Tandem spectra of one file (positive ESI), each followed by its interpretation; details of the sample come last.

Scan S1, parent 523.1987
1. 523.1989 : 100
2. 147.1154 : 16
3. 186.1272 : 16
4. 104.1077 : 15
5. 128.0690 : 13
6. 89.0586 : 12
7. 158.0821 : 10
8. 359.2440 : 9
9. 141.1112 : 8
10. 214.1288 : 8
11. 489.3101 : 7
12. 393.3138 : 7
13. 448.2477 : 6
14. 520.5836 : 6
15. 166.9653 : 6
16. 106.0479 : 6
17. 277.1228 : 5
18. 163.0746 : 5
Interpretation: Low-mass fragments fit 147.1154 C11H15+, 89.0586 C4H9O2+. Commonly read as 89.0586 (polyethylene glycol unit), though other structures fit. Formula: undetermined. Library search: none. Eluted at 3.1 min.

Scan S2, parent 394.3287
1. 91.0540 : 100 <C7H7+>
2. 131.0859 : 53 <C10H11+>
3. 80.0580 : 52
4. 121.1007 : 52 <C9H13+>
5. 57.0681 : 51
6. 57.0507 : 46
7. 130.0768 : 45
8. 207.1359 : 42 <C11H20NaO2+>
9. 86.0964 : 40 <C5H12N+>
10. 181.0833 : 36 <C8H14NaO3+>
11. 143.0258 : 34
12. 133.0634 : 31
13. 188.9995 : 30
14. 130.0630 : 28
15. 153.0474 : 25
16. 231.1119 : 24
17. 164.0691 : 23
18. 67.0545 : 20 <C5H7+>
Interpretation: Tentative composition C22H45NNaO3+. This ion alone may not settle the call. Eluted at 3.1 min.

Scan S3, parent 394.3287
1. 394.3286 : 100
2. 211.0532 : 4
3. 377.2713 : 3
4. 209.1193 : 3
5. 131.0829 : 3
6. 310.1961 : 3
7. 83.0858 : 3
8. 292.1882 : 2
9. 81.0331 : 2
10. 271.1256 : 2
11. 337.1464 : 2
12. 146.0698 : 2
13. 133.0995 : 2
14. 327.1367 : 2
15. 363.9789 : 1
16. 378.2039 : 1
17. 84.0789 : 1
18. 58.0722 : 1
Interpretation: Tentative composition C22H45NNaO3+. This ion alone may not settle the call. Eluted at 3.1 min.

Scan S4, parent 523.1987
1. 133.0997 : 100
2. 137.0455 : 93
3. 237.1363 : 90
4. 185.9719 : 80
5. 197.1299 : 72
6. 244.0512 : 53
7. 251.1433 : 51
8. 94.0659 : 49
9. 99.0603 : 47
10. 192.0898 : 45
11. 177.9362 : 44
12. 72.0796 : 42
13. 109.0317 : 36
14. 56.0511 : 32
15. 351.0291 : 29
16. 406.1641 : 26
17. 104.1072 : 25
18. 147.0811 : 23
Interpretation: Low-mass fragments fit 104.1072 C5H14NO+, 72.0796 C4H10N+. Commonly read as 104.1072 (choline), though other structures fit. Formula: undetermined. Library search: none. Eluted at 3.1 min.

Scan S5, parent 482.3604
1. 86.0959 : 100 <C5H12N+>
2. 104.1060 : 65 <C5H14NO+>
3. 124.9995 : 64 <C2H6O4P+>
4. 60.0806 : 48 <C3H10N+>
5. 71.0719 : 14
6. 106.0641 : 14 <C7H8N+>
7. 57.0703 : 14 <C4H9+>
8. 184.0708 : 10
9. 88.0390 : 10 <C3H6NO2+>
10. 87.0987 : 10
11. 166.0627 : 9 <C5H13NO3P+>
12. 126.0011 : 9
13. 88.1014 : 9
14. 114.9683 : 9
15. 143.0826 : 8
16. 132.0443 : 8 <C8H6NO+>
17. 70.0639 : 7 <C4H8N+>
18. 125.9421 : 4
Interpretation: C24H53NO6P+; most likely C24H52NO6P as [M+H]+. No structure assigned. Class: Glycerophospholipids. Eluted at 3.1 min.

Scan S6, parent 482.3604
1. 104.1064 : 100 <C5H14NO+>
2. 86.0961 : 23 <C5H12N+>
3. 184.0725 : 21 <C5H15NO4P+>
4. 60.0812 : 10 <C3H10N+>
5. 166.0618 : 10 <C5H13NO3P+>
6. 57.0691 : 6 <C4H9+>
7. 242.1178 : 5
8. 124.9973 : 5
9. 105.1121 : 5
10. 185.0747 : 3
11. 95.0845 : 3
Interpretation: C24H53NO6P+; most likely C24H52NO6P as [M+H]+. No structure assigned. Class: Glycerophospholipids. Eluted at 3.1 min.

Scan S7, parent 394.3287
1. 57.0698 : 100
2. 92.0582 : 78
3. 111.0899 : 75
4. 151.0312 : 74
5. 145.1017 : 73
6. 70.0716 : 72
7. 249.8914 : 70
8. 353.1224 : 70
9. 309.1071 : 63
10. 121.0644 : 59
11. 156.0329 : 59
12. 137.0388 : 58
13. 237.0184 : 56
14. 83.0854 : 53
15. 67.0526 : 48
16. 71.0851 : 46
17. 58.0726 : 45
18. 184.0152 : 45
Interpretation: Low-mass fragments fit 83.0854 C6H11+, 71.0851 C5H11+, 57.0698 C4H9+. Formula: undetermined. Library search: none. Eluted at 3.1 min.

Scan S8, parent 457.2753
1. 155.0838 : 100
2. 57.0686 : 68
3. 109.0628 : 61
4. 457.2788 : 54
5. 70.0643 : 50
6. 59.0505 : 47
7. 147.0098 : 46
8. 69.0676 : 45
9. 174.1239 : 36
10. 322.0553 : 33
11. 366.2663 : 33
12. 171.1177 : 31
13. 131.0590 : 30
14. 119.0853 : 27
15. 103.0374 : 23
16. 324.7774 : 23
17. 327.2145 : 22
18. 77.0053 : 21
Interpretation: Low-mass fragments fit 119.0853 C9H11+, 70.0643 C4H8N+. Commonly read as 70.0643 (proline immonium), though other structures fit. Formula: undetermined. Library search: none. Eluted at 3.2 min.

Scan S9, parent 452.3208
1. 57.0700 : 100 <C4H9+>
2. 55.0541 : 84 <C4H7+>
3. 151.0310 : 60
4. 83.0486 : 55 <C5H7O+>
5. 99.0415 : 54
6. 111.0439 : 38 <C6H7O2+>
7. 55.0174 : 29 <C3H3O+>
8. 93.0337 : 27 <C6H5O+>
9. 69.0687 : 26 <C5H9+>
10. 65.0368 : 24
11. 81.0686 : 24 <C6H9+>
12. 155.0680 : 23
13. 86.0685 : 22
14. 127.0741 : 22 <C7H11O2+>
15. 137.0569 : 21
16. 58.0596 : 20
17. 69.0326 : 19 <C4H5O+>
18. 93.0695 : 18 <C7H9+>
Interpretation: Tentatively Bis[2-(2-butoxyethoxy)ethyl] hexandioate, CCCCOCCOCCOC(=O)CCCCC(=O)OCCOCCOCCCC or a related isomer (C22H42O8, [M+NH4]+). Eluted at 3.1 min.
Possible structures for C22H42O8 [M+NH4]+ (probability): Bis[2-(2-butoxyethoxy)ethyl] hexandioate, CCCCOCCOCCOC(=O)CCCCC(=O)OCCOCCOCCCC (43%); CCCCCCCCCCCC(=O)OCC(O)C1OCC(OCCO)C1OCCO (28%); other (29%)

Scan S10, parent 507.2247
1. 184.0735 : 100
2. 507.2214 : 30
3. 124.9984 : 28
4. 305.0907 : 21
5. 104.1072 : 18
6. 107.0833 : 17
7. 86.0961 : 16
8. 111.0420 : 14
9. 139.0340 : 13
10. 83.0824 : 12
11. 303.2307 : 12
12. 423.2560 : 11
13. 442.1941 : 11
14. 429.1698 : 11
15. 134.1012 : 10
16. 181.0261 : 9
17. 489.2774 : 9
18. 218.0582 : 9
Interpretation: Low-mass fragments fit 104.1072 C5H14NO+, 86.0961 C5H12N+. Commonly read as 104.1072 (choline), though other structures fit. Formula: undetermined. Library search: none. Eluted at 3.1 min.

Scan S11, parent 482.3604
1. 86.0964 : 100 <C5H12N+>
2. 104.1066 : 76 <C5H14NO+>
3. 124.9985 : 40 <C2H6O4P+>
4. 60.0810 : 38 <C3H10N+>
5. 98.9832 : 32 <H4O4P+>
6. 57.0699 : 21 <C4H9+>
7. 87.0987 : 18
8. 166.0605 : 18
9. 105.1102 : 17
10. 132.0438 : 12 <C8H6NO+>
11. 106.0638 : 8 <C7H8N+>
12. 71.0725 : 8
13. 109.0655 : 8
14. 60.0438 : 7 <C2H6NO+>
15. 189.0670 : 6 <C8H14O3P+>
16. 110.0601 : 6 <C6H8NO+>
17. 79.0530 : 6 <C6H7+>
18. 126.0029 : 6
Interpretation: C24H53NO6P+; most likely C24H52NO6P as [M+H]+. No structure assigned. Class: Glycerophospholipids. Eluted at 3.1 min.

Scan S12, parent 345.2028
1. 174.1269 : 100
2. 55.0543 : 92 <C4H7+>
3. 105.0694 : 85 <C8H9+>
4. 79.0531 : 63 <C6H7+>
5. 159.1154 : 59 <C12H15+>
6. 81.0695 : 53 <C6H9+>
7. 92.0491 : 52
8. 132.0793 : 51
9. 71.0504 : 50
10. 67.0525 : 49
11. 146.0659 : 47
12. 119.0845 : 45 <C9H11+>
13. 121.0638 : 45 <C8H9O+>
14. 147.0922 : 44
15. 118.0756 : 41
16. 147.1183 : 39
17. 181.1008 : 36 <C14H13+>
18. 159.0798 : 35 <C11H11O+>
Interpretation: Tentative composition C19H30NaO4+. This scan alone may not settle the call. Eluted at 3.1 min.
Possible structures for C19H30O4 [M+Na]+ (probability): Rapanone, CCCCCCCCCCCCCC1=C(O)C(=O)C=C(O)C1=O (6%); decylubiquinone, CCCCCCCCCCC1=C(C)C(=O)C(OC)=C(OC)C1=O (5%); other (89%)

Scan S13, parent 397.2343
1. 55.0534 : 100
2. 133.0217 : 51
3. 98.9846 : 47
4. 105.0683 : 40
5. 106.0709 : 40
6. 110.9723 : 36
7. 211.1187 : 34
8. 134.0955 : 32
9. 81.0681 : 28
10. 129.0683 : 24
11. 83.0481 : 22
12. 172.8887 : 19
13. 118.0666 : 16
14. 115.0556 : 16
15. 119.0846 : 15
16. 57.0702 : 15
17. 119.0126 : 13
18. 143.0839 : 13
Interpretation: Low-mass fragments fit 134.0955 C9H12N+, 119.0846 C9H11+, 57.0702 C4H9+, 55.0534 C4H7+. Formula: undetermined. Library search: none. Eluted at 3.1 min.

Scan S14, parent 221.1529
1. 77.0386 : 100 <C6H5+>
2. 91.0539 : 31 <C7H7+>
3. 94.0423 : 25
4. 105.0676 : 19
5. 56.9628 : 17
6. 68.0570 : 14
7. 178.0782 : 12
8. 65.0382 : 12 <C5H5+>
9. 67.0568 : 11
10. 114.0377 : 9
11. 80.0603 : 6
Interpretation: Tentative composition C14H21O2+. Eluted at 3.1 min.
Possible structures for C14H20O2 [M+H]+ (probability): 13-Tetradecene-1,3-diyne-6,7-diol, C#CC#CCC(O)C(O)CCCCCC=C (14%); other (86%)

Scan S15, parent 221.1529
1. 95.0490 : 100 <C6H7O+>
2. 53.0384 : 65 <C4H5+>
3. 95.0860 : 60 <C7H11+>
4. 137.0595 : 58 <C8H9O2+>
5. 65.0384 : 51 <C5H5+>
6. 112.0465 : 48
7. 127.0531 : 42
8. 55.0533 : 40 <C4H7+>
9. 92.0611 : 39 <C7H8+•>
10. 121.0765 : 35
11. 128.0612 : 35
12. 67.0550 : 35 <C5H7+>
13. 84.9590 : 31
14. 66.0478 : 30
15. 81.0701 : 25 <C6H9+>
16. 60.0795 : 23
17. 78.0458 : 22 <C6H6+•>
18. 150.9145 : 20
Interpretation: Tentative composition C14H21O2+. Eluted at 3.1 min.
Possible structures for C14H20O2 [M+H]+ (probability): cyclohex-3-en-1-ylmethyl cyclohex-3-ene-1-carboxylate, O=C(OCC1CC=CCC1)C1CC=CCC1 (7%); cyclohexen-1-ylmethyl cyclohex-2-ene-1-carboxylate, O=C(OCC1=CCCCC1)C1C=CCCC1 (4%); 13-Tetradecene-1,3-diyne-6,7-diol, C#CC#CCC(O)C(O)CCCCCC=C (3%); other (86%)

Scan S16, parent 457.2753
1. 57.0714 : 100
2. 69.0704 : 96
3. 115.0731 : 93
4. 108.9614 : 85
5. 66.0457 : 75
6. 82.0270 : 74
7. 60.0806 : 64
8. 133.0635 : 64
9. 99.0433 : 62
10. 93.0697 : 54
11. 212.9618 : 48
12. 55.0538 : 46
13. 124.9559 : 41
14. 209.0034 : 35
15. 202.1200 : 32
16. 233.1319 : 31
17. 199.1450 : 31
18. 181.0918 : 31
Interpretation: Tentative composition C22H42NaO8+. This scan alone may not settle the call. Eluted at 3.2 min.

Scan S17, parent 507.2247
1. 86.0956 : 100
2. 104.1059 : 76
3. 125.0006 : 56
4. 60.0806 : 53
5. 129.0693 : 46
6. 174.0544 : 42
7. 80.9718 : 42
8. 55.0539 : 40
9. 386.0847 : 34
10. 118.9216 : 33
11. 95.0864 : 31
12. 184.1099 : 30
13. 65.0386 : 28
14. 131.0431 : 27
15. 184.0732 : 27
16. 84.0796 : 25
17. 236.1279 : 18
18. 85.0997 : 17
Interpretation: Low-mass fragments fit 129.0693 C10H9+, 104.1059 C5H14NO+, 86.0956 C5H12N+, 84.0796 C5H10N+, 65.0386 C5H5+, 60.0806 C3H10N+, 55.0539 C4H7+. Commonly read as 104.1059 (choline), 84.0796 (lysine or pipecolate immonium), though other structures fit. Formula: undetermined. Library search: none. Eluted at 3.1 min.

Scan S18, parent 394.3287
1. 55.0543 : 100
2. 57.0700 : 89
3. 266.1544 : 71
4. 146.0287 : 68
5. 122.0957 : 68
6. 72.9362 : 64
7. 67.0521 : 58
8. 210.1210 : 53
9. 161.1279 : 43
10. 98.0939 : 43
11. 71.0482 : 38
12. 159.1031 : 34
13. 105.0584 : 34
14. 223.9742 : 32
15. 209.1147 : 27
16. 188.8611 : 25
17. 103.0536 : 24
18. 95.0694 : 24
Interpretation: Low-mass fragments fit 122.0957 C8H12N+, 103.0536 C8H7+, 57.0700 C4H9+, 55.0543 C4H7+. Formula: undetermined. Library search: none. Eluted at 3.2 min.

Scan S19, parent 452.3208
1. 57.0700 : 100 <C4H9+>
2. 55.0542 : 92 <C4H7+>
3. 83.0479 : 50 <C5H7O+>
4. 89.0593 : 50 <C4H9O2+>
5. 151.0310 : 49
6. 155.0689 : 46 <C8H11O3+>
7. 111.0442 : 42 <C6H7O2+>
8. 152.0357 : 26
9. 113.0577 : 26
10. 73.0270 : 21
11. 117.0698 : 21 <C9H9+>
12. 55.0176 : 20 <C3H3O+>
13. 58.0723 : 20
14. 124.9704 : 18 <CHO7+>
15. 107.0840 : 18
16. 90.0626 : 18
17. 127.0736 : 16
18. 226.9625 : 15
Interpretation: [M+NH4]+ of C22H42O8; best candidate, uncertain: Bis[2-(2-butoxyethoxy)ethyl] hexandioate, CCCCOCCOCCOC(=O)CCCCC(=O)OCCOCCOCCCC. Eluted at 3.2 min.
Possible structures for C22H42O8 [M+NH4]+ (probability): Bis[2-(2-butoxyethoxy)ethyl] hexandioate, CCCCOCCOCCOC(=O)CCCCC(=O)OCCOCCOCCCC (54%); CCCCCCCCCCCC(=O)OCC(O)C1OCC(OCCO)C1OCCO (3%); other (43%)

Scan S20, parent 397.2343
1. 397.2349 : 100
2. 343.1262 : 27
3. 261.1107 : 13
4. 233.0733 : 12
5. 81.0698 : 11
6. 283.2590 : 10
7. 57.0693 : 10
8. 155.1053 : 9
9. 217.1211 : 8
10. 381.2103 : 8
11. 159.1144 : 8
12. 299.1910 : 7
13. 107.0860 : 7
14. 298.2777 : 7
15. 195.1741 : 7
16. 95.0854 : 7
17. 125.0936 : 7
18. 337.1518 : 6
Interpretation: Low-mass fragments fit 107.0860 C8H11+, 95.0854 C7H11+, 81.0698 C6H9+, 57.0693 C4H9+. Formula: undetermined. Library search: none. Eluted at 3.1 min.

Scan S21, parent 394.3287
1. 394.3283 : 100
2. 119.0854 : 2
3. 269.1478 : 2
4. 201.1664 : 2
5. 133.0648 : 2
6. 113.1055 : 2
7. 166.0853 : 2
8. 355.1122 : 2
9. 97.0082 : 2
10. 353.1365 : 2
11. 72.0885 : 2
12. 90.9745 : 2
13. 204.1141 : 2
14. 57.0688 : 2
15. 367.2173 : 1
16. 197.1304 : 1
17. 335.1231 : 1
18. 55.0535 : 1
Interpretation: Low-mass fragments fit 119.0854 C9H11+, 57.0688 C4H9+, 55.0535 C4H7+. Formula: undetermined. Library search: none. Eluted at 3.1 min.

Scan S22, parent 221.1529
1. 221.1532 : 100 <C14H21O2+ (precursor)>
2. 109.0633 : 41
3. 69.0699 : 35 <C5H9+>
4. 95.0497 : 29 <C6H7O+>
5. 131.0842 : 27 <C10H11+>
6. 135.0427 : 26 <C8H7O2+>
7. 83.0857 : 22 <C6H11+>
8. 92.0580 : 21
9. 138.0616 : 20
10. 123.0452 : 19
11. 137.0583 : 17 <C8H9O2+>
12. 89.0594 : 17
13. 107.0865 : 16
14. 135.0880 : 16
15. 123.0809 : 15 <C8H11O+>
16. 60.0783 : 13
17. 205.1090 : 12
18. 67.0533 : 11 <C5H7+>
Interpretation: The ion is C14H21O2+. This scan alone may not settle the call. Eluted at 3.1 min.
Possible structures for C14H20O2 [M+H]+ (probability): 2-(6-methylheptan-2-yl)cyclohexa-2,5-diene-1,4-dione, CC(C)CCCC(C)C1=CC(=O)C=CC1=O (12%); 1-(3-hexoxyphenyl)ethanone, CCCCCCOc1cccc(C(C)=O)c1 (4%); other (84%)

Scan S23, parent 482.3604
1. 104.1064 : 100 <C5H14NO+>
2. 86.0963 : 51 <C5H12N+>
3. 60.0806 : 33 <C3H10N+>
4. 124.9991 : 20 <C2H6O4P+>
5. 57.0699 : 19 <C4H9+>
6. 184.0739 : 17
7. 71.0843 : 9 <C5H11+>
8. 242.1166 : 6
9. 57.0328 : 5 <C3H5O+>
10. 107.0842 : 5 <C8H11+>
11. 93.0688 : 5 <C7H9+>
12. 75.0436 : 4 <C3H7O2+>
13. 105.0686 : 4 <C8H9+>
14. 279.8174 : 4
15. 451.2769 : 4
16. 212.0773 : 4
17. 59.0483 : 4
18. 196.1312 : 4
Interpretation: C24H53NO6P+; most likely C24H52NO6P as [M+H]+. No structure assigned. Class: Glycerophospholipids. Eluted at 3.1 min.

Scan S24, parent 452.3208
1. 163.1318 : 100 <C8H19O3+>
2. 89.0596 : 77 <C4H9O2+>
3. 155.0692 : 68 <C8H11O3+>
4. 317.1950 : 40
5. 145.1227 : 36 <C8H17O2+>
6. 217.1049 : 29
7. 111.0438 : 26 <C6H7O2+>
8. 158.0889 : 24
9. 164.1355 : 22
10. 151.0307 : 15
11. 261.1301 : 14
12. 146.1261 : 14
13. 87.0465 : 13
14. 262.1331 : 13
15. 171.1341 : 12
16. 255.1588 : 11
17. 157.0850 : 11 <C8H13O3+>
18. 187.1335 : 10
Interpretation: Tentatively Bis[2-(2-butoxyethoxy)ethyl] hexandioate, CCCCOCCOCCOC(=O)CCCCC(=O)OCCOCCOCCCC or a related isomer (C22H42O8, [M+NH4]+). Eluted at 3.1 min.
Possible structures for C22H42O8 [M+NH4]+ (probability): Bis[2-(2-butoxyethoxy)ethyl] hexandioate, CCCCOCCOCCOC(=O)CCCCC(=O)OCCOCCOCCCC (31%); other (69%)

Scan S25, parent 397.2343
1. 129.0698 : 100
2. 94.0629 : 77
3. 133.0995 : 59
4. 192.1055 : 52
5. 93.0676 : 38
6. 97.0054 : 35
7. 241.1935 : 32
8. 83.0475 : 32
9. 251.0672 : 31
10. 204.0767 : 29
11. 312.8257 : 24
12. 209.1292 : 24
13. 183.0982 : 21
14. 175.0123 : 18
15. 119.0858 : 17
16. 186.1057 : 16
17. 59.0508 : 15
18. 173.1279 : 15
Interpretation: Low-mass fragments fit 129.0698 C10H9+, 119.0858 C9H11+. Formula: undetermined. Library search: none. Eluted at 3.1 min.

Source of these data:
Species: Tunicata
Mass spectrometer: 6545 Q-TOF LC/MS
Study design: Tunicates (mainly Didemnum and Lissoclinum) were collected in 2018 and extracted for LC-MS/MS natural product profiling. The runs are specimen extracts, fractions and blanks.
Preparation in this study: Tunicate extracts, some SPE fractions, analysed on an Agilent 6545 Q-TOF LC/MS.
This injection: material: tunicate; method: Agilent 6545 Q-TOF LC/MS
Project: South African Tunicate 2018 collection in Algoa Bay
